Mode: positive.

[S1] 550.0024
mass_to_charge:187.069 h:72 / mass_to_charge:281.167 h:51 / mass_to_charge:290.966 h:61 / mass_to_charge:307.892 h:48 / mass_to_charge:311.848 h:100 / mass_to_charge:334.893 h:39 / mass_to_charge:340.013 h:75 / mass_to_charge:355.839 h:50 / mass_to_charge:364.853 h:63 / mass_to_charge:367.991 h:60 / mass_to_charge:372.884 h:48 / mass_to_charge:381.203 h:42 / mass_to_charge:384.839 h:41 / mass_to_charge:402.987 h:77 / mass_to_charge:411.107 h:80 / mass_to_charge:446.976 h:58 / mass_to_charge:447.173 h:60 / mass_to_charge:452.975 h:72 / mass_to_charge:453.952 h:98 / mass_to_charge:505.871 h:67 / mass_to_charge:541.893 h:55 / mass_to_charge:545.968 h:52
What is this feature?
Likely inorganic or metal-containing ion. Confidence 0.65. Retention 13.4 min.

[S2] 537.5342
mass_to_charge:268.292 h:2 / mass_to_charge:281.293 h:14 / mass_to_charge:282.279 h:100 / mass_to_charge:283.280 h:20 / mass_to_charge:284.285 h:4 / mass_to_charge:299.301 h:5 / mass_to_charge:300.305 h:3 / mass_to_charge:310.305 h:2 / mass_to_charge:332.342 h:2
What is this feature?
Tentatively N-[2-(hexadecanoylamino)ethyl]hexadecanamide, CCCCCCCCCCCCCCCC(=O)NCCNC(=O)CCCCCCCCCCCCCCC or a related isomer (C34H68N2O2, [M+H]+). Class: Fatty Acyls. A better scan would help confirm this. Confidence 0.53. Retention 11.4 min.
Candidates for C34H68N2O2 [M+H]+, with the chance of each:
- N-[2-(hexadecanoylamino)ethyl]hexadecanamide, CCCCCCCCCCCCCCCC(=O)NCCNC(=O)CCCCCCCCCCCCCCC (53%)
- not listed (47%)
Peak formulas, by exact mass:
- 282.279 = C18H36NO+

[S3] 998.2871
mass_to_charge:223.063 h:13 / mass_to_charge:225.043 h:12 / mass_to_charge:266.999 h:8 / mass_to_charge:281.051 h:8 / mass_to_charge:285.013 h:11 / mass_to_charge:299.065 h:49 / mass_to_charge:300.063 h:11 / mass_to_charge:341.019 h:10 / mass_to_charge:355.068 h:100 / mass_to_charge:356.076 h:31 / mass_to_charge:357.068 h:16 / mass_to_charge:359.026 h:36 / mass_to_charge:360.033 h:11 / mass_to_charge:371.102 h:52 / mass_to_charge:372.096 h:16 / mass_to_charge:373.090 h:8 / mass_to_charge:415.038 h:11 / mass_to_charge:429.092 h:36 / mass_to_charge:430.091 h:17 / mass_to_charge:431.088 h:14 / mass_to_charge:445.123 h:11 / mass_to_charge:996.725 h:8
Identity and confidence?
Likely siloxane background ion. Confidence 0.95. Retention 11.5 min.

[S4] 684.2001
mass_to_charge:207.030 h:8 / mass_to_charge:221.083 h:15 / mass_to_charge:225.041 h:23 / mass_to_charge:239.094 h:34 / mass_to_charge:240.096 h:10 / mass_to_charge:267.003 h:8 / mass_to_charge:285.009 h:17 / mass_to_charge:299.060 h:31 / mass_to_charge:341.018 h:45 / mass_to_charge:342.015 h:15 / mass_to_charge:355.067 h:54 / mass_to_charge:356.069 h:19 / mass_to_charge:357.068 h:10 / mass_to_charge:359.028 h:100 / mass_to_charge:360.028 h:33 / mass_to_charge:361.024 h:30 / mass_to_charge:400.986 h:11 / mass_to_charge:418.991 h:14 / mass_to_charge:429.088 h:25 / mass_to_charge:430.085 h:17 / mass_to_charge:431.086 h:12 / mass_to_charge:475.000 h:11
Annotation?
Likely siloxane background ion. Confidence 0.95. Retention 11.8 min.

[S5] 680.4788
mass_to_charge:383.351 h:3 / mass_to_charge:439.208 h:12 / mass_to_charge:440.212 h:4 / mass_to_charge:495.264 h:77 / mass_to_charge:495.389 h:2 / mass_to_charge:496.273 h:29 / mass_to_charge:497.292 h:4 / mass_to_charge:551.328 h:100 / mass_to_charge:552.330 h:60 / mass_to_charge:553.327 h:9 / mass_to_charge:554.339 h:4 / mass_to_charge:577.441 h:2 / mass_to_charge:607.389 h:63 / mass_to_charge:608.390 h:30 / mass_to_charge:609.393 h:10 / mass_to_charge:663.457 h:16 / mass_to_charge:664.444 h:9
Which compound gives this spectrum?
Likely Tris(2,4-di-tert-butylphenyl)phosphate, CC(C)(C)c1ccc(OP(=O)(Oc2ccc(C(C)(C)C)cc2C(C)(C)C)Oc2ccc(C(C)(C)C)cc2C(C)(C)C)c(C(C)(C)C)c1 (C42H63O4P, [M+NH4]+). Class: Organic phosphoric acids and derivatives. Confidence 0.79. Retention 11.3 min.
Candidates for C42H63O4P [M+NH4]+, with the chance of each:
- Tris(2,4-di-tert-butylphenyl)phosphate, CC(C)(C)c1ccc(OP(=O)(Oc2ccc(C(C)(C)C)cc2C(C)(C)C)Oc2ccc(C(C)(C)C)cc2C(C)(C)C)c(C(C)(C)C)c1 (79%)
- not listed (21%)
Peak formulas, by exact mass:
- 495.264 = C30H40O4P+ loss of C12H27N
- 496.273 = C30H41O4P+•
- 551.328 = C34H48O4P+ loss of C8H19N
- 607.389 = C38H56O4P+ loss of C4H11N

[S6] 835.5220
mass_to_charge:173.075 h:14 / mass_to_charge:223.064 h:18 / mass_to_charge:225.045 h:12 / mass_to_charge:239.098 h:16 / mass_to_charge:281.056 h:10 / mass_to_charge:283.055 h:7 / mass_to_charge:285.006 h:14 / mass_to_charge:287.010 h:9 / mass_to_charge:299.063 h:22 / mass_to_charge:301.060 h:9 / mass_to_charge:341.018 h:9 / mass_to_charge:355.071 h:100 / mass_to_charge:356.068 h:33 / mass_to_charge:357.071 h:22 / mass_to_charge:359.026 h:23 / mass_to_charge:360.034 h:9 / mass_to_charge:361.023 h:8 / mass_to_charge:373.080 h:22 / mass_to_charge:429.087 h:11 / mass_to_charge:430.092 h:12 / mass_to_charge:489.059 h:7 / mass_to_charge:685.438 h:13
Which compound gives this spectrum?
Likely siloxane background ion. A better scan would help confirm this. Confidence 0.93. Retention 11.4 min.

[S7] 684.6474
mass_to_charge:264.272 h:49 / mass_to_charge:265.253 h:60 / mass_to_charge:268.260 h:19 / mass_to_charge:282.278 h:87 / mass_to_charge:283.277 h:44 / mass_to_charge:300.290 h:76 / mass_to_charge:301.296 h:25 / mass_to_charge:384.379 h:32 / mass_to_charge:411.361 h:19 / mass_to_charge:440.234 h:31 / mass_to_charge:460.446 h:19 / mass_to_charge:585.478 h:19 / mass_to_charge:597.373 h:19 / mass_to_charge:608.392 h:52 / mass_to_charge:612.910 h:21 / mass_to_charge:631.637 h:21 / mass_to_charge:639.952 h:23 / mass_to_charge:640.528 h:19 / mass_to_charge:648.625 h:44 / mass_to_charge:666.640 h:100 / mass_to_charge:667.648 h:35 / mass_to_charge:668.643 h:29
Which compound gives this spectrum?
C42H86NO5+; most likely C42H85NO5 as [M+H]+. No structure assigned. Retention 11.6 min.

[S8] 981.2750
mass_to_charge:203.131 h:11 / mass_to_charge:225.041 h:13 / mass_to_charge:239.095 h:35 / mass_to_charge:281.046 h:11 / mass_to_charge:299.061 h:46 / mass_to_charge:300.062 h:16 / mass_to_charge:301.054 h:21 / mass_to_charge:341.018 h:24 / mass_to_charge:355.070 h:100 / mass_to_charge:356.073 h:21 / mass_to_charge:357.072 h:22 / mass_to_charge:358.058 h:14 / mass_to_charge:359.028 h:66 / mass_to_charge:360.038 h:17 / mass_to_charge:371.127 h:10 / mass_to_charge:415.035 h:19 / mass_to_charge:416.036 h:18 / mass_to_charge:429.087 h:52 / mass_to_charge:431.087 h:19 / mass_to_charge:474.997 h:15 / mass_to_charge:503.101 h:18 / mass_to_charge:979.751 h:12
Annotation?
Likely siloxane background ion. A better scan would help confirm this. Confidence 0.93. Retention 11.3 min.

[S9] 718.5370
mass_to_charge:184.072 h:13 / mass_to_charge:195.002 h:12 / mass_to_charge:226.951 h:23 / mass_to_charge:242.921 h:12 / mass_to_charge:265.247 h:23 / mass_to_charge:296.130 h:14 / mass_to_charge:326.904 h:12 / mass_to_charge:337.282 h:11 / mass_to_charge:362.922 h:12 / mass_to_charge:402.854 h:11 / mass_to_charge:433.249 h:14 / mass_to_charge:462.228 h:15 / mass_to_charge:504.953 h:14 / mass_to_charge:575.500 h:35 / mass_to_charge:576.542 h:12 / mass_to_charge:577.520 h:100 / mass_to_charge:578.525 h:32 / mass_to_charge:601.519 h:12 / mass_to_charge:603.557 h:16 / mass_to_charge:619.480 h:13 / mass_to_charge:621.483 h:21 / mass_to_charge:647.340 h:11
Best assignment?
The ion is C39H77NO8P+. Retention 12.1 min.

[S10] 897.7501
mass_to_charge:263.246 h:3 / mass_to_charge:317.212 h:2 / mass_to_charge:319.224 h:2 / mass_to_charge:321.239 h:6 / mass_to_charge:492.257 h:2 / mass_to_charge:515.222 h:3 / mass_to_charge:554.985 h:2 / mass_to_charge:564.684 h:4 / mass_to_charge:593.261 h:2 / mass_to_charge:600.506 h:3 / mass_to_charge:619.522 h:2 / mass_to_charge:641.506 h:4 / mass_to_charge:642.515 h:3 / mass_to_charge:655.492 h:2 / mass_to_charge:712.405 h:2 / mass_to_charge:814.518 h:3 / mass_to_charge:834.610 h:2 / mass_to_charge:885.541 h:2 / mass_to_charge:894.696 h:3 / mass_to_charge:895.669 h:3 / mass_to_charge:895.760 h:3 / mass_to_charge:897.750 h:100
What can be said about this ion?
Tentative composition C55H102NaO7+. A better scan would help confirm this. Retention 11.8 min.

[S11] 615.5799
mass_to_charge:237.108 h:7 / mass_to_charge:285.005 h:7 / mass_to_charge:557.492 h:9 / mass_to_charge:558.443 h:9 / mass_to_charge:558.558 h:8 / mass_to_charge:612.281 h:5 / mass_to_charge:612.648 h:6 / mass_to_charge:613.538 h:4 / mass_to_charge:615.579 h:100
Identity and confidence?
Tentative composition C38H76N2NaO2+. This ion alone may not settle the call. Retention 11.6 min.

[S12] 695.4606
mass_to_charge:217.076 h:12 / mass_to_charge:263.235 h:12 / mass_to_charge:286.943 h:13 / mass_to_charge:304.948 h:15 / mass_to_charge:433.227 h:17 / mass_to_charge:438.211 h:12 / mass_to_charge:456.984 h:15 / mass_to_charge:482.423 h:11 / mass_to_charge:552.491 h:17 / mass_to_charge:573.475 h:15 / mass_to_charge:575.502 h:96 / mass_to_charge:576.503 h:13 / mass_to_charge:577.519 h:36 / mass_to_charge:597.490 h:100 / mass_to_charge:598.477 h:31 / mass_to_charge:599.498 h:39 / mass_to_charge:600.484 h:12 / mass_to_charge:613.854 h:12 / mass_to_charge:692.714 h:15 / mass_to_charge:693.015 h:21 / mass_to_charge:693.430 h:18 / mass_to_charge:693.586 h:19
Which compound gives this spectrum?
Tentative composition C37H69NaO8P+. Retention 12.1 min.

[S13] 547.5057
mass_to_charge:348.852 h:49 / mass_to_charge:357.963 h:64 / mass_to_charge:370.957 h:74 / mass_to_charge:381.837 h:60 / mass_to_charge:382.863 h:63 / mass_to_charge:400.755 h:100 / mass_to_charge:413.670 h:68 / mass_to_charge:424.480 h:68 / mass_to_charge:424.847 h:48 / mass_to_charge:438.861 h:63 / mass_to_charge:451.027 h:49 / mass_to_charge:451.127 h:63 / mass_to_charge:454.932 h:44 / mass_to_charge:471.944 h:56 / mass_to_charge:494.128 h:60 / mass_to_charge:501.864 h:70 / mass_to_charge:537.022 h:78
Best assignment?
Likely inorganic or metal-containing ion. Confidence 0.65. Retention 12.7 min.

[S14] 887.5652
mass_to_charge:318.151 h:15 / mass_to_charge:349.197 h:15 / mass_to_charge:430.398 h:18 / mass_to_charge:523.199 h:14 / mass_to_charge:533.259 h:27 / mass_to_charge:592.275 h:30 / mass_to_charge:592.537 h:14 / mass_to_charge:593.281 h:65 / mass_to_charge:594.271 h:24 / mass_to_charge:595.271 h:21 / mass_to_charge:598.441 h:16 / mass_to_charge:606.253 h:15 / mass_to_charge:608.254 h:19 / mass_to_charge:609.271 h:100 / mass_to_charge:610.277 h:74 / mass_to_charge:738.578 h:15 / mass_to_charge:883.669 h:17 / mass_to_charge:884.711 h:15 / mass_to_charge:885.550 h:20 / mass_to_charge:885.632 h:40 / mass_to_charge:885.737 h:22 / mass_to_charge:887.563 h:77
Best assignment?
Tentative composition C55H75N4O6+. Retention 11.2 min.

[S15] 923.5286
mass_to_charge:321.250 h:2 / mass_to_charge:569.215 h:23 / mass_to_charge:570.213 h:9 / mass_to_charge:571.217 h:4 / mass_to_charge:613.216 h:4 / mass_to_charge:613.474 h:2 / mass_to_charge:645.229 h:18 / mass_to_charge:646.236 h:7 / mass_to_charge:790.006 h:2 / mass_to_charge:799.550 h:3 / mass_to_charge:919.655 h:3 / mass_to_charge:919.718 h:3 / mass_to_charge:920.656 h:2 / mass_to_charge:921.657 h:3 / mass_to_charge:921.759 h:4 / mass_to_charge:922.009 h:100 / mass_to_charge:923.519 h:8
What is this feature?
Tentative composition C55H72N4NaO7+. A better scan would help confirm this. Much of the strong signal is not assigned to this ion. Retention 11.5 min.

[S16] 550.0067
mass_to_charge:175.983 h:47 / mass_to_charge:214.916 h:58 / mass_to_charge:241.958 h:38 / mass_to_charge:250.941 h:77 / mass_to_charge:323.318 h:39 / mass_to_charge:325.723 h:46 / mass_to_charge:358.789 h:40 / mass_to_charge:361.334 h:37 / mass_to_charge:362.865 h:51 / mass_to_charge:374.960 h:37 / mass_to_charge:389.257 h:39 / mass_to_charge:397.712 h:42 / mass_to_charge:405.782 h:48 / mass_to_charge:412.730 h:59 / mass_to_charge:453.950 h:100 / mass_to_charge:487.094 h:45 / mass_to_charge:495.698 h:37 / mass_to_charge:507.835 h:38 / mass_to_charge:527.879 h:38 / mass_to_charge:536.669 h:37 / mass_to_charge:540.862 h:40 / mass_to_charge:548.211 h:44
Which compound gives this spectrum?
Likely inorganic or metal-containing ion. Confidence 0.65. Retention 12.3 min.

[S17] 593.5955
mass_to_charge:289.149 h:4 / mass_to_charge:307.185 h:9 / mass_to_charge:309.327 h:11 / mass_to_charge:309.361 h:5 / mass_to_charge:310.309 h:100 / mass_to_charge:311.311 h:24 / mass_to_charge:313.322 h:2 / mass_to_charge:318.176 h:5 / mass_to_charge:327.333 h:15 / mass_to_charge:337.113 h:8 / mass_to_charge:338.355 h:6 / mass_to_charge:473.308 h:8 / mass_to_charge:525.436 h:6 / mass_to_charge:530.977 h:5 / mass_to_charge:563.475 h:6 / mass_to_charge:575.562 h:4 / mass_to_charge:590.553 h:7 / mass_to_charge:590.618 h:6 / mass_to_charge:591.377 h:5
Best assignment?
C38H77N2O2+; most likely C38H76N2O2 as [M+H]+. No structure assigned. A better scan would help confirm this. Confidence 0.74. Retention 11.6 min.
Candidates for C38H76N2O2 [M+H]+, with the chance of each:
- CCCCCCCCCCCCCCCCCC(=O)NCCNC(=O)CCCCCCCCCCCCCCCCC (41%)
- CC(C)CCCCCCCCCCCCCCC(=O)NCCNC(=O)CCCCCCCCCCCCCCC(C)C (7%)
- not listed (52%)
Peak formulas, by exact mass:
- 309.327 = C20H41N2+
- 310.309 = C20H40NO+

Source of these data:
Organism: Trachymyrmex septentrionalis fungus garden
Mass spectrometer: maXis
Material: fungus garden
Method: C18 reversed phase, ESI, maXis Q-TOF
Extract: dichloromethane/methanol
Dataset: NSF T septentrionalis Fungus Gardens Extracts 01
